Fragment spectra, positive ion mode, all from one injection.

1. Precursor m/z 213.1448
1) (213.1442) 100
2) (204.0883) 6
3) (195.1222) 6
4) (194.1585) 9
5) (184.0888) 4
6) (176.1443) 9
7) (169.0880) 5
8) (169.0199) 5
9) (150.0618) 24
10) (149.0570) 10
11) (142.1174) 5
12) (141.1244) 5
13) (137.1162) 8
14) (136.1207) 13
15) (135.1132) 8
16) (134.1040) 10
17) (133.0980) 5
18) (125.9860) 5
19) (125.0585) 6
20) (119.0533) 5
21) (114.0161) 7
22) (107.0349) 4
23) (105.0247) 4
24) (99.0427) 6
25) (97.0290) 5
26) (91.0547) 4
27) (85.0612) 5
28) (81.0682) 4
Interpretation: Not annotated. RT 3.8 min.

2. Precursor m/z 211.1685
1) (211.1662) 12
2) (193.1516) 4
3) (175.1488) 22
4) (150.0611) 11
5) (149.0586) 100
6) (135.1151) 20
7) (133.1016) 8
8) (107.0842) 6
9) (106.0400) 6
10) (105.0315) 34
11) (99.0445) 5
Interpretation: Ion formula C13H23O2+; adduct and structure open. This scan alone may not settle the call. Much of the strong signal is not assigned to this ion. RT 3.8 min.

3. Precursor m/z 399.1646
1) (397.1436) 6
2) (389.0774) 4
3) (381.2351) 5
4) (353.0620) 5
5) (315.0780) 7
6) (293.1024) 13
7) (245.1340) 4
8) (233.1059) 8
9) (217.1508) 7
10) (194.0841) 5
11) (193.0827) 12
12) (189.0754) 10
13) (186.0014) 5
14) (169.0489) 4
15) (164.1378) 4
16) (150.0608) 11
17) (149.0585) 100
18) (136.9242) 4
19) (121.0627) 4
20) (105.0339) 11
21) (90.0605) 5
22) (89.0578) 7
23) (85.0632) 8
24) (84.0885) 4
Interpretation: Tentative composition C19H27O9+. This scan alone may not settle the call. RT 3.8 min.

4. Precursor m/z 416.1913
1) (414.1672) 6
2) (399.1695) 10
3) (399.0693) 7
4) (382.9941) 6
5) (359.6548) 8
6) (337.1351) 10
7) (307.7107) 9
8) (294.0540) 6
9) (293.0943) 28
10) (289.2003) 12
11) (275.1328) 9
12) (273.9838) 8
13) (259.1024) 7 <C9H15N4O5+>
14) (258.0363) 6
15) (237.1586) 8 <C13H21N2O2+>
16) (233.1061) 12 <C16H13N2+>
17) (198.0011) 7
18) (197.0142) 10
19) (194.1017) 7 <C7H16NO5+>
20) (193.0907) 8
21) (189.0732) 9
22) (187.0921) 6
23) (163.0801) 7
24) (150.0605) 9
25) (149.0594) 100 <C9H9O2+>
26) (148.0539) 7
27) (105.0686) 8
28) (89.0578) 30
Interpretation: Tentative composition C20H26N5O5+. This scan alone may not settle the call. RT 3.8 min.

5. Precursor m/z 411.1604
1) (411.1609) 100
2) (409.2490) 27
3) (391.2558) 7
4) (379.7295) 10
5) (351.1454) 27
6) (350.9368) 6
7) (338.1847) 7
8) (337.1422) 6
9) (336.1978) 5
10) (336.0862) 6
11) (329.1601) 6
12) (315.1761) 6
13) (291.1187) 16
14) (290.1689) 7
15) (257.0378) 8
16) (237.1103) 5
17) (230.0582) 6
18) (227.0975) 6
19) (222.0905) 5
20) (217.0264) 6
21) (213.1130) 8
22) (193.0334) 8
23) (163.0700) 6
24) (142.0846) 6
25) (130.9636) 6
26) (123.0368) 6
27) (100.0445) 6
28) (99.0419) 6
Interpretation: Tentative composition C18H28NaO9+. This scan alone may not settle the call. RT 3.8 min.

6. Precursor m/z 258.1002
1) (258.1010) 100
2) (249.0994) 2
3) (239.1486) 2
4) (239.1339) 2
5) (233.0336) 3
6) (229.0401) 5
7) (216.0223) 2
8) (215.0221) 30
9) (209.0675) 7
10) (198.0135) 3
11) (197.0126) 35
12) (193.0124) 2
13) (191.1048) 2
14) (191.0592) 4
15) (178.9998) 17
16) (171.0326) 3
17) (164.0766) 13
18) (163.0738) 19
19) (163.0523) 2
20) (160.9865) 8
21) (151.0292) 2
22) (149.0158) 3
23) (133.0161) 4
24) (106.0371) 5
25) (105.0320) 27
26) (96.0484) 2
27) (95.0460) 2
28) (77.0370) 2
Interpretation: Likely calcium adduct ion: CaC10H20NO4+. RT 3.9 min.

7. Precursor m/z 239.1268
1) (164.0777) 10
2) (163.0744) 100 <C10H11O2+>
3) (105.0320) 32
Interpretation: C13H19O4+; most likely C13H18O4 as [M+H]+. No structure assigned. This scan alone may not settle the call. RT 3.9 min.
Ranked candidates for C13H18O4 [M+H]+: 1-(2-hydroxypropoxy)propan-2-yl benzoate, CC(O)COCC(C)OC(=O)c1ccccc1 (16%); 1-(1-hydroxypropan-2-yloxy)propan-2-yl benzoate, CC(CO)OCC(C)OC(=O)c1ccccc1 (7%); 2-(2-hydroxypropoxy)propyl benzoate, CC(O)COC(C)COC(=O)c1ccccc1 (7%); 3-(3-hydroxypropoxy)propyl benzoate, O=C(OCCCOCCCO)c1ccccc1 (5%); 2-(1-hydroxypropan-2-yloxy)propyl benzoate, CC(CO)OC(C)COC(=O)c1ccccc1 (4%); other (61%)

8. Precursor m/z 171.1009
1) (171.1004) 100 <precursor>
2) (154.0848) 2
3) (153.0868) 7
4) (150.0167) 3
5) (143.0721) 2
6) (135.0808) 13 <C9H11O+>
7) (130.0606) 3
8) (127.0718) 2
9) (126.0991) 4
10) (125.0950) 23 <C8H13O+>
11) (117.0663) 2
12) (115.0367) 10
13) (111.0736) 3
14) (111.0433) 19 <C6H7O2+>
15) (109.0617) 8
16) (107.0846) 32 <C8H11+>
17) (105.0296) 2
18) (101.0226) 22 <C4H5O3+>
19) (99.0423) 34
20) (99.0058) 2
21) (97.1011) 7 <C7H13+>
22) (95.0471) 3
23) (93.0687) 14
24) (85.0623) 6
25) (85.0293) 2
26) (83.0886) 3
27) (83.0473) 7
28) (79.0528) 19
Interpretation: C9H15O3+; most likely C9H14O3 as [M+H]+. No structure assigned. This scan alone may not settle the call. RT 3.9 min.
Ranked candidates for C9H14O3 [M+H]+: 5-methyl-3-(2-oxobutyl)-dihydrofuran-2-one, CCC(=O)CC1CC(C)OC1=O (8%); Diffusible extracellular factor, CC(=O)C(C)CC1CCOC1=O (3%); 3-(1-Hydroxy-2-methylproyl)-4-methyl-2(5H)-furanone, CC1=C(C(O)C(C)C)C(=O)OC1 (3%); other (86%)

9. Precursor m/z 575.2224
1) (338.1071) 20
2) (337.1046) 100 <C18H18NaO5+>
3) (261.1078) 31
Interpretation: Tentative composition C31H36NaO9+. RT 3.9 min.

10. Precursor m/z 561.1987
1) (559.2857) 5
2) (517.2045) 6
3) (516.2009) 12 <C28H29F3NO5+>
4) (515.1921) 18 <C28H27F4N2O3+>
5) (342.0906) 22
6) (341.0888) 64
7) (332.1113) 6
8) (325.0878) 6
9) (324.1948) 7
10) (324.0806) 18
11) (323.2921) 6
12) (323.2230) 6
13) (323.0777) 100 <C19H10F3N2+>
14) (321.1624) 6
15) (319.0568) 7
16) (314.0997) 9
17) (313.0972) 31
18) (296.0951) 5
19) (295.0812) 17
20) (261.1111) 10 <C15H17O4+>
21) (215.0212) 26
22) (198.0088) 6
23) (197.0134) 47
24) (179.9991) 6
25) (178.9980) 24
26) (163.0758) 7
27) (160.9863) 7
28) (133.0854) 8
Interpretation: Tentative composition C29H29F4N2O5+. This scan alone may not settle the call. RT 4.0 min.

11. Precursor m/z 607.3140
1) (607.3146) 74 <precursor>
2) (388.2086) 9
3) (387.2038) 100
4) (369.1938) 32
5) (367.2008) 6 <C22H27N2O3+>
6) (367.1383) 6
7) (366.1994) 7
8) (366.1364) 54
9) (365.1365) 27
10) (352.1878) 7
11) (351.1846) 29 <C25H23N2+>
12) (333.1642) 6
13) (331.1928) 9
14) (323.8467) 7
15) (288.1220) 6
16) (287.1160) 20 <C19H15N2O+>
17) (270.1054) 7
18) (269.1041) 13
19) (262.1148) 12
20) (261.1126) 28
21) (256.1675) 6
22) (251.0811) 7 <C15H11N2O2+>
23) (247.0836) 7
24) (229.0747) 9 <C16H9N2+>
25) (213.0822) 6 <C4H13N4O6+>
26) (146.0943) 18
27) (123.0462) 6
28) (89.0584) 14
Interpretation: C33H43N4O7+; most likely C33H42N4O7 as [M+H]+. No structure assigned. Class: Tetrapyrroles and derivatives. This scan alone may not settle the call. RT 4.0 min.

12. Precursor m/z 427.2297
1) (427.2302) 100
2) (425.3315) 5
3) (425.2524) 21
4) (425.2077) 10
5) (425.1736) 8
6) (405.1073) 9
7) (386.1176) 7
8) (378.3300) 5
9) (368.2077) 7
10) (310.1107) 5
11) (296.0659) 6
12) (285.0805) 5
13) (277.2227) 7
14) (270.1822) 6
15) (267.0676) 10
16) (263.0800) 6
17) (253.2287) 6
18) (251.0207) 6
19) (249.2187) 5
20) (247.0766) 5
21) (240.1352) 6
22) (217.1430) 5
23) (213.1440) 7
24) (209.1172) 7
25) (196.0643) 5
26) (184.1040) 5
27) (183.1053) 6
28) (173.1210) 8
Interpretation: Ion formula C20H36NaO8+; adduct and structure open. This ion alone may not settle the call. RT 4.0 min.

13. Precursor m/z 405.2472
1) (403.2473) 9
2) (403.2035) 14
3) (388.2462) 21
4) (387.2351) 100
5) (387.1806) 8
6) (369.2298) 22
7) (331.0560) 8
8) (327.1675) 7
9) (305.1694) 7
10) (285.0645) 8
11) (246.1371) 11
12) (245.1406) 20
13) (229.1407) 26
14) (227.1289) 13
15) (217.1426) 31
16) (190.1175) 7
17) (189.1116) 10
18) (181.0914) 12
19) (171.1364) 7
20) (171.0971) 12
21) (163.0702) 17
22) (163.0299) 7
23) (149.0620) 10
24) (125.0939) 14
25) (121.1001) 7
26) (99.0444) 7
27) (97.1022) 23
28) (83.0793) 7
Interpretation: Ion formula C20H37O8+; adduct and structure open. This scan alone may not settle the call. RT 4.1 min.

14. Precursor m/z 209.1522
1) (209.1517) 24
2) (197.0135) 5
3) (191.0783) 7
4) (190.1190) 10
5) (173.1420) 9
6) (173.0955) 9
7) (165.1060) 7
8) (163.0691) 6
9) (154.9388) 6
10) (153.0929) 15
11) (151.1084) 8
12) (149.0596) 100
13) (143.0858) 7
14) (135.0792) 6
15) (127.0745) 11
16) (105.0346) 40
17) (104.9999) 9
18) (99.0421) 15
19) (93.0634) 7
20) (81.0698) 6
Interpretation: Ion formula C13H21O2+; adduct and structure open. This scan alone may not settle the call. Much of the strong signal is not assigned to this ion. RT 4.1 min.

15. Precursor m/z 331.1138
1) (331.1141) 100 <precursor>
2) (150.0620) 6
3) (149.0589) 83 <C9H9O2+>
4) (149.0320) 5
5) (105.0335) 6 <C7H5O+>
Interpretation: Tentative composition C16H20NaO6+. This scan alone may not settle the call. RT 4.1 min.

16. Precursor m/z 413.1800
1) (411.1523) 6
2) (397.2763) 5
3) (377.2724) 5
4) (373.0623) 4
5) (369.1568) 5
6) (334.1625) 4
7) (333.1418) 5
8) (324.8934) 5
9) (319.0963) 5
10) (315.1434) 5 <C16H19N4O3+>
11) (308.8752) 5
12) (307.1102) 11
13) (295.1513) 5
14) (247.1150) 7
15) (235.1243) 6
16) (226.0685) 6
17) (203.0930) 10 <C10H11N4O+>
18) (199.1424) 4
19) (195.0930) 4
20) (193.0848) 29 <C11H13O3+>
21) (193.0550) 8
22) (175.1088) 6
23) (172.0102) 5
24) (157.1011) 7 <C12H13+>
25) (150.0603) 13
26) (149.0594) 100 <C9H9O2+>
27) (121.0691) 5
28) (89.0588) 15
Interpretation: Tentative composition C21H25N4O5+. This scan alone may not settle the call. RT 4.1 min.

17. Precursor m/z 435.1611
1) (435.1634) 100 <precursor>
2) (433.3243) 2
3) (433.2875) 3
4) (433.2503) 6
5) (415.2310) 8
6) (415.1577) 2
7) (397.2144) 3
8) (390.3153) 2
9) (386.2042) 2
10) (377.1611) 10 <C20H25O7+>
11) (347.2192) 2
12) (298.6997) 2
13) (295.1526) 2
14) (291.1671) 2
15) (245.1374) 8 <C12H21O5+>
16) (235.1310) 13 <C12H20NaO3+>
17) (233.0809) 2 <C13H13O4+>
18) (227.1270) 13 <C12H19O4+>
19) (204.1146) 2 <C13H16O2+•>
20) (189.1153) 4
21) (179.0028) 2
22) (175.1112) 13 <C12H15O+>
23) (171.1009) 4 <C9H15O3+>
24) (150.0437) 3
25) (135.0790) 4
26) (133.0873) 2
27) (125.0943) 7 <C6H14NaO+>
28) (121.0630) 2 <C6H10NaO+>
Interpretation: Tentative composition C20H28NaO9+. This scan alone may not settle the call. RT 4.1 min.

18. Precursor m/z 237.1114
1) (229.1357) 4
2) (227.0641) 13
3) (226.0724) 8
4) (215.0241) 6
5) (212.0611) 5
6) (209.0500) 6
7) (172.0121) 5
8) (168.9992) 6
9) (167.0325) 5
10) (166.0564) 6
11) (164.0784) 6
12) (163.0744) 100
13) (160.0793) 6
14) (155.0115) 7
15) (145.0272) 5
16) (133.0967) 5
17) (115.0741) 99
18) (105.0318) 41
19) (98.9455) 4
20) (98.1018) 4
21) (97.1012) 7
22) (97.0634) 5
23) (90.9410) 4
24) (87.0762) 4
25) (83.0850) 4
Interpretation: Ion formula C13H17O4+; adduct and structure open. This scan alone may not settle the call. RT 4.1 min.

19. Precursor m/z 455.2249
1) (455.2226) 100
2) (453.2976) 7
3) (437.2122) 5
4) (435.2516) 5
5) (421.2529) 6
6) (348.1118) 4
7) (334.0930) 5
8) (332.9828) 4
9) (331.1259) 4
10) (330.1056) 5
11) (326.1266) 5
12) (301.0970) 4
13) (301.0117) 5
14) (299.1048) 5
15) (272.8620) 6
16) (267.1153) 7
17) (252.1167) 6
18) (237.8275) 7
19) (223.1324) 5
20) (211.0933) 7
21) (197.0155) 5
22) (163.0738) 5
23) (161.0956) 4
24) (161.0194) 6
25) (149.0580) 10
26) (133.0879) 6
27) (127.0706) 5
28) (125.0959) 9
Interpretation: Tentative composition C21H36NaO9+. This scan alone may not settle the call. RT 4.2 min.

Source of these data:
Organism: Homo sapiens
Mass spectrometer: maXis
Preparation in this study: Fecal extraction by standard SOP; Dionex UHPLC with Kinetex C18 column (50x2.1 mm), water/acetonitrile with 0.1% formic acid gradient, 13 min; Bruker maXis Impact HD qTOF, m/z 80-2000, data-dependent MS/MS.
Material: feces
Study: Danone fermentation study
